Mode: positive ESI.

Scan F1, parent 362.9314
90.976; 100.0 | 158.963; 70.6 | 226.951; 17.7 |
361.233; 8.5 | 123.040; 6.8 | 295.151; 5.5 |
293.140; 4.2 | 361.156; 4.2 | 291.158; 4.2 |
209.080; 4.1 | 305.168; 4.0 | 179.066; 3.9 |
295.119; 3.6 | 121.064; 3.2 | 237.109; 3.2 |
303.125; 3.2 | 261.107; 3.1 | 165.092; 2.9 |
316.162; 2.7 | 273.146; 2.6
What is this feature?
Probably not a sample metabolite as such: salt cluster ion, C2H9O10SNa6+. Confidence 0.97. It comes off at 679 s.

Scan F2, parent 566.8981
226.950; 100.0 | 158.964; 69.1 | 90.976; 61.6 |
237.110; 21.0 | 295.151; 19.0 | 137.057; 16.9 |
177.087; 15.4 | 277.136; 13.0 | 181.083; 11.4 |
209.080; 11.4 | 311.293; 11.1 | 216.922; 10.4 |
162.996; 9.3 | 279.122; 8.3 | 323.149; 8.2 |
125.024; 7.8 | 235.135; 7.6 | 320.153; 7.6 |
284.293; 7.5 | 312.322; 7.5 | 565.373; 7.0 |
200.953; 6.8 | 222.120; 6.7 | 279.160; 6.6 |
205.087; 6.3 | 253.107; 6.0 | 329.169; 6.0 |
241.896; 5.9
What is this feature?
Likely inorganic or metal-containing ion. A better scan would help confirm this. Confidence 0.73. It comes off at 652 s.

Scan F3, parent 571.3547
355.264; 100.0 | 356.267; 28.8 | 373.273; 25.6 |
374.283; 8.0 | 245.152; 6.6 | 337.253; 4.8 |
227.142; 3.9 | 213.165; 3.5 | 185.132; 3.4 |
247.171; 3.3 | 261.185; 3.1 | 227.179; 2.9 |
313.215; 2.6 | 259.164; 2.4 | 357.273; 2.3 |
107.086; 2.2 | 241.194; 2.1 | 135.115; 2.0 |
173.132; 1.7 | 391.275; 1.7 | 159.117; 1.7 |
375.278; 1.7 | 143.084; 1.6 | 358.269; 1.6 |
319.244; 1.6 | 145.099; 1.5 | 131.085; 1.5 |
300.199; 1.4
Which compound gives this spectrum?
The ion is C30H51O10+. Some main peaks are unassigned, so the spectrum may be mixed. It comes off at 296 s.

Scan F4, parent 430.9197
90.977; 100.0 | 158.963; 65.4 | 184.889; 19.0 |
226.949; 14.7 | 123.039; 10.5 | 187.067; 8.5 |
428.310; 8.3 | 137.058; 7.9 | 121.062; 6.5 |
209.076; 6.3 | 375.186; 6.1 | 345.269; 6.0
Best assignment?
Probably not a sample metabolite as such: salt cluster ion, C6H6O12Na7+. Confidence 0.84. It comes off at 631 s.

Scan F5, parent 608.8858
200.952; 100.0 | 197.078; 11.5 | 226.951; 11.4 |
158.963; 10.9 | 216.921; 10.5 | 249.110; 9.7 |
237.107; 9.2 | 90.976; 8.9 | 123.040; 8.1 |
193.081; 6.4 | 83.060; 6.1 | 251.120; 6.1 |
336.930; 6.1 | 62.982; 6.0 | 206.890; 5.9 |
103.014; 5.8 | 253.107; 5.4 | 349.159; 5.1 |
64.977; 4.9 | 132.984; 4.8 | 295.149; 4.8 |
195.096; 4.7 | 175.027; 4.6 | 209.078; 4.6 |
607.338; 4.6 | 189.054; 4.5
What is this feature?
Likely inorganic or metal-containing ion. A better scan would help confirm this. Confidence 0.78. It comes off at 649 s.

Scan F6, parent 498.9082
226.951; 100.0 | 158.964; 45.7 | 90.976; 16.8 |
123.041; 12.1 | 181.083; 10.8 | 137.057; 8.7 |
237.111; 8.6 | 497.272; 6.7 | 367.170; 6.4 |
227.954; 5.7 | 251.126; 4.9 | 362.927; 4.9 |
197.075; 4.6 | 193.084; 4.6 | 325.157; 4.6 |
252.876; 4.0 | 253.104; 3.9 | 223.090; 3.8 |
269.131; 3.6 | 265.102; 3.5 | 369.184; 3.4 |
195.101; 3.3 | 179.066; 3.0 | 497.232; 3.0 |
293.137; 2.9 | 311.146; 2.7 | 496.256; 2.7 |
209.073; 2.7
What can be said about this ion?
Probably not a sample metabolite as such: salt cluster ion, C7H7O14Na8+. Confidence 0.64. It comes off at 665 s.

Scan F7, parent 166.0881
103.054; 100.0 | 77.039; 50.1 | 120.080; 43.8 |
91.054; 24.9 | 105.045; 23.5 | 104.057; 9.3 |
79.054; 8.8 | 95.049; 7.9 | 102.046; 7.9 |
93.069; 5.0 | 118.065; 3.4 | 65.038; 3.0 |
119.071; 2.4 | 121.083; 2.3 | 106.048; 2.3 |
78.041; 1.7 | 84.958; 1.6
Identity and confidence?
[M+H]+ of C9H11NO2; best candidate, uncertain: Phenylalanine, NC(Cc1ccccc1)C(=O)O. Confidence 0.67. It comes off at 58 s.
Candidates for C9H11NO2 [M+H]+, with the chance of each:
  0.67 Phenylalanine, NC(Cc1ccccc1)C(=O)O
  0.33 not listed
Peaks:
  77.039 = C6H5+
  79.054 = C6H7+
  91.054 = C7H7+
  93.069 = C7H9+
  95.049 = C6H7O+
  103.054 = C8H7+
  120.080 = C8H10N+

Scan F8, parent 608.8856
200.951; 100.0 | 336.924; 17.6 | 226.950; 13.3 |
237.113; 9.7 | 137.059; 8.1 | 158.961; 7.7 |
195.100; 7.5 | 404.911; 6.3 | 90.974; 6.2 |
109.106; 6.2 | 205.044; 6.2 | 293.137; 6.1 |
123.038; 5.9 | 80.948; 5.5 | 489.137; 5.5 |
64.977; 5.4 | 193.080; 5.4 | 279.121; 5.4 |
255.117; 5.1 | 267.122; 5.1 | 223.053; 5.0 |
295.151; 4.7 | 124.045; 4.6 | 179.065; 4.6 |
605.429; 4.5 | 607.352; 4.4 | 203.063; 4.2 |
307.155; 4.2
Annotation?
Likely inorganic or metal-containing ion. A better scan would help confirm this. Confidence 0.78. It comes off at 682 s.

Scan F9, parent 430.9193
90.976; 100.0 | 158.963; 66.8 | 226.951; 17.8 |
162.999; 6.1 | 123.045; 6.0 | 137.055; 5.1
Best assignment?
Probably not a sample metabolite as such: salt cluster ion, C6H6O12Na7+. Confidence 0.84. It comes off at 661 s.

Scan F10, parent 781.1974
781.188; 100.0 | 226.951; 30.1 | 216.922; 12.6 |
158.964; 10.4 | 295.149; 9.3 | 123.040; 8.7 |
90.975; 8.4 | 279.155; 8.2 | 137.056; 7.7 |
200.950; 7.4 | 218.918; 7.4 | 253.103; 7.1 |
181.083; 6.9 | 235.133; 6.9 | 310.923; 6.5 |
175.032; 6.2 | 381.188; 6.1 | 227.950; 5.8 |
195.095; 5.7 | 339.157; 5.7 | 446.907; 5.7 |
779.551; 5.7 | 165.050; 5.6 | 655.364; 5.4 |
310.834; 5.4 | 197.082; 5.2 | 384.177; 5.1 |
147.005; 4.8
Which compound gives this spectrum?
Likely siloxane background ion. A better scan would help confirm this. Confidence 0.93. It comes off at 638 s.

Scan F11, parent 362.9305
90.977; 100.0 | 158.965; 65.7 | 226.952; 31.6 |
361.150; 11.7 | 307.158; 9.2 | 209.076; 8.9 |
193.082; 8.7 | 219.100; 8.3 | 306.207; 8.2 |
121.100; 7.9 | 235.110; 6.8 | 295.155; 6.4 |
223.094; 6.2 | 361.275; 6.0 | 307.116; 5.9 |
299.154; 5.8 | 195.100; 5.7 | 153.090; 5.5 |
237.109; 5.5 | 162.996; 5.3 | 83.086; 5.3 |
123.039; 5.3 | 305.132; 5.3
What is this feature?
Likely inorganic or metal-containing ion. Confidence 0.80. It comes off at 647 s.

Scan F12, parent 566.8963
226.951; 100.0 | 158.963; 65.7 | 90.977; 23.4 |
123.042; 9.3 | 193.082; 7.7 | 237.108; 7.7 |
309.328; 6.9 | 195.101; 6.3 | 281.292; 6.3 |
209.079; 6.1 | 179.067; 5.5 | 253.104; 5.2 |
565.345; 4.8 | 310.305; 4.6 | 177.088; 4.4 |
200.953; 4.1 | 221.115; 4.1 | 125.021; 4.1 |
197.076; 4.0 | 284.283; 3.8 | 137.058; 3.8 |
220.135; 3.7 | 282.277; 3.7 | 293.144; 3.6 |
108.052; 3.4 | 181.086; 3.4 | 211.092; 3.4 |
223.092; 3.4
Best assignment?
Likely inorganic or metal-containing ion. A better scan would help confirm this. Confidence 0.78. It comes off at 682 s.

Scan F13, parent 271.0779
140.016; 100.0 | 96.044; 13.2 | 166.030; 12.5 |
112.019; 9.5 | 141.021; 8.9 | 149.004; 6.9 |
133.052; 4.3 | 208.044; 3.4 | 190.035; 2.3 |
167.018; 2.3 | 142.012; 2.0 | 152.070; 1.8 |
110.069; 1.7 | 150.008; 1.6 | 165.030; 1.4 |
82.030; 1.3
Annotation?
Likely 3-(Cystein-S-yl)paracetamol, CC(=O)Nc1ccc(O)c(SCC(N)C(=O)O)c1 (C11H14N2O4S, [M+H]+). Class: Carboxylic acids and derivatives. Confidence 0.74. It comes off at 95 s.
Candidates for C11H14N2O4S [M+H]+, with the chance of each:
  0.74 3-(Cystein-S-yl)paracetamol, CC(=O)Nc1ccc(O)c(SCC(N)C(=O)O)c1
  0.26 not listed
Peaks:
  96.044 = C5H6NO+
  140.016 = C6H6NOS+
  149.004 = C8H5OS+

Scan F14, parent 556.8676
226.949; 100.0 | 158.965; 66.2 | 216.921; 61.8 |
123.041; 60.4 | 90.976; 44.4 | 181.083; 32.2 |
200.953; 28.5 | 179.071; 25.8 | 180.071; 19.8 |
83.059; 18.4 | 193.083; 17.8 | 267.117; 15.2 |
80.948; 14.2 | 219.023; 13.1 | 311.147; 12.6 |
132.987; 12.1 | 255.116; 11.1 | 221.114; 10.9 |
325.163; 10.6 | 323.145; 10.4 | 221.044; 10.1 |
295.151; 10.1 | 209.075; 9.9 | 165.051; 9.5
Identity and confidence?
Likely inorganic or metal-containing ion. A better scan would help confirm this. Confidence 0.62. It comes off at 659 s.

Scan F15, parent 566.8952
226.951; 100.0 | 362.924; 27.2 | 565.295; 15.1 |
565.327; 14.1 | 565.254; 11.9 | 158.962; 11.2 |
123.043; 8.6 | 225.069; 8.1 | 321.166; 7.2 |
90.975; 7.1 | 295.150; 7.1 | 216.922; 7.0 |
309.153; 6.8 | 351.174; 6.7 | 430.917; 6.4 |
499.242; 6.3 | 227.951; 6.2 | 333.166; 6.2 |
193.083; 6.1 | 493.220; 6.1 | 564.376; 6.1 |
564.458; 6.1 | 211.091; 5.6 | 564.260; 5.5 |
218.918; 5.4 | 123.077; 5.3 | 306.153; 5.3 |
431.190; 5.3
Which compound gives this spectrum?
Likely inorganic or metal-containing ion. A better scan would help confirm this. Confidence 0.64. It comes off at 630 s.

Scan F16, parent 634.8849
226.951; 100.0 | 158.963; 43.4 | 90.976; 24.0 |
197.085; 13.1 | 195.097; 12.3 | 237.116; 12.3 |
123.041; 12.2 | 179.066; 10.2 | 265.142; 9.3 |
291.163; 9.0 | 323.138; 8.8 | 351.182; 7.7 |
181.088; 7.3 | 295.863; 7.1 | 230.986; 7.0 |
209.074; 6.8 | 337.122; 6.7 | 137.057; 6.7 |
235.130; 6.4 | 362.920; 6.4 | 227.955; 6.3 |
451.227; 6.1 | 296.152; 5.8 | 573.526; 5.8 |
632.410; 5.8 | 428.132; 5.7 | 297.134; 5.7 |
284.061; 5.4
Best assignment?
Likely inorganic or metal-containing ion. A better scan would help confirm this. Confidence 0.63. It comes off at 676 s.

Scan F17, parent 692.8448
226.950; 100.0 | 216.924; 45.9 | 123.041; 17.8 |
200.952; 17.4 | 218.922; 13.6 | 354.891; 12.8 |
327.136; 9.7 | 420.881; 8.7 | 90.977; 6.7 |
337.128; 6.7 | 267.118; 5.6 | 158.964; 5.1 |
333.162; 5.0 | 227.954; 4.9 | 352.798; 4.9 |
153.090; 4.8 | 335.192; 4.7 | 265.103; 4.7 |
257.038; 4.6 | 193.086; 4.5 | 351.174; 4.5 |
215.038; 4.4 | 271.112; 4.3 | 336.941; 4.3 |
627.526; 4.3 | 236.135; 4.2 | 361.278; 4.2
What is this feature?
Likely inorganic or metal-containing ion. Confidence 0.80. It comes off at 683 s.

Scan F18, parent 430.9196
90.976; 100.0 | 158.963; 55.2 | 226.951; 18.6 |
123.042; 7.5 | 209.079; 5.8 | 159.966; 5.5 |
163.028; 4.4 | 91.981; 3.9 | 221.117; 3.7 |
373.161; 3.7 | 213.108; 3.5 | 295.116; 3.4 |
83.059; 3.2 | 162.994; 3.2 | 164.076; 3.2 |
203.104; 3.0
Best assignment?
Probably not a sample metabolite as such: salt cluster ion, C6H6O12Na7+. Confidence 0.84. It comes off at 693 s.

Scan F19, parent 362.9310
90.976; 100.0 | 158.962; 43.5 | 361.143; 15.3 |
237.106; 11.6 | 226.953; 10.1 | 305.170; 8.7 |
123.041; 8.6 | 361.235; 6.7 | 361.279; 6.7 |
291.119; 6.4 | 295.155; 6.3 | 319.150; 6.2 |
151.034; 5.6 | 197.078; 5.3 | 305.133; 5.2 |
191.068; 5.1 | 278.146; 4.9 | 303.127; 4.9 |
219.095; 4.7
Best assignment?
Probably not a sample metabolite as such: salt cluster ion, C2H9O10SNa6+. A better scan would help confirm this. Confidence 0.95. It comes off at 616 s.

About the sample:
Sample origin: Homo sapiens
MS platform: maXis
Run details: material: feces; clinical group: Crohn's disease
Title: IBD 200 Human Fecal and Serum Samples 020520
Tags: human, fecal, IBD
Repository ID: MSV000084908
